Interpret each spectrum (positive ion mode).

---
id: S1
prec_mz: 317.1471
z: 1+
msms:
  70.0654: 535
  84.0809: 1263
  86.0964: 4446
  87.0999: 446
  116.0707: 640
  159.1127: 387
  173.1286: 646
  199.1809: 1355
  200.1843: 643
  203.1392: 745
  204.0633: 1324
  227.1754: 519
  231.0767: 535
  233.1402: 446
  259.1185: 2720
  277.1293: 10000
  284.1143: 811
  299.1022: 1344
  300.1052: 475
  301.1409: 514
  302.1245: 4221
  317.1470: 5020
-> Tentatively H-Leu-Tyr-OH, CC(C)CC(N)C(=O)NC(Cc1ccc(O)cc1)C(=O)O or a related isomer (C15H22N2O4, [M+Na]+). Likely class: Carboxylic acids and derivatives. Elutes at 2.1 min.
Possible structures for C15H22N2O4 [M+Na]+ (probability): H-Leu-Tyr-OH, CC(C)CC(N)C(=O)NC(Cc1ccc(O)cc1)C(=O)O: 0.06; H-Tyr-Ile-OH, CCC(C)C(NC(=O)C(N)Cc1ccc(O)cc1)C(=O)O: 0.05; H-Tyr-Leu-OH, CC(C)CC(NC(=O)C(N)Cc1ccc(O)cc1)C(=O)O: 0.04; Ile-Tyr, CCC(C)C(N)C(=O)NC(Cc1ccc(O)cc1)C(=O)O: 0.04; not listed: 0.81
Peaks: m/z 317.1470 precursor; m/z 302.1245 C14H19N2NaO4+•; m/z 277.1293 C13H20NNaO4+•; m/z 259.1185 C13H18NNaO3+•; m/z 204.0633 C9H11NNaO3+; m/z 203.1392 C9H19N2O3+; m/z 173.1286 C8H17N2O2+; m/z 116.0707 C5H10NO2+; m/z 86.0964 C5H12N+; m/z 84.0809 C5H10N+; m/z 70.0654 C4H8N+

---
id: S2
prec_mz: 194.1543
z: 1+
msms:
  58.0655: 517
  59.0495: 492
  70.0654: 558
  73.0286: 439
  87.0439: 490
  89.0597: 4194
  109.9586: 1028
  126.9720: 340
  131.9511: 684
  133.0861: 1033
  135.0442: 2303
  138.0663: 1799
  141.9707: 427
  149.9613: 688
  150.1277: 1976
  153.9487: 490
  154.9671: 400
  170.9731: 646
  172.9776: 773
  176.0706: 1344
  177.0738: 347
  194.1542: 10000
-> Ion formula probably C12H20NO+. This spectrum alone may not be enough to confirm it. Elutes at 2.1 min.

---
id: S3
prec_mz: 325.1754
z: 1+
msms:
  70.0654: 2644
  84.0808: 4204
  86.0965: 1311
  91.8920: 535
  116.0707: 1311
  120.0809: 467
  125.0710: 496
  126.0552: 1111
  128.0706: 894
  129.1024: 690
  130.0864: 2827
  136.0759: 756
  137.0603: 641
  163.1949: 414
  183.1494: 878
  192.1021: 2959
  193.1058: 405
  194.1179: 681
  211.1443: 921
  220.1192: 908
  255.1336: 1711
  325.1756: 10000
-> Ion formula probably C16H25N2O5+. Likely class: Carboxylic acids and derivatives. A better scan would help confirm this. Elutes at 2.1 min.
Peaks: m/z 325.1756 precursor; m/z 255.1336 C12H19N2O4+; m/z 211.1443 C11H19N2O2+; m/z 194.1179 C11H16NO2+; m/z 192.1021 C11H14NO2+; m/z 183.1494 C10H19N2O+; m/z 137.0603 C8H9O2+; m/z 136.0759 C8H10NO+; m/z 130.0864 C6H12NO2+; m/z 129.1024 C6H13N2O+; m/z 128.0706 C6H10NO2+; m/z 126.0552 C6H8NO2+; m/z 125.0710 C6H9N2O+; m/z 120.0809 C8H10N+; m/z 116.0707 C5H10NO2+; m/z 86.0965 C5H12N+; m/z 84.0808 C5H10N+; m/z 70.0654 C4H8N+

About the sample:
Source: Homo sapiens
Acquired on: Q Exactive
Study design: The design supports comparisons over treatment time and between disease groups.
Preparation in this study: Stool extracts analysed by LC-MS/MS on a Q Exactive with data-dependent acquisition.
Time: week 4
Clinical group: Crohn's disease
Material: feces
Dataset: Untargeted Metabolomics Samples UCSD
Accession: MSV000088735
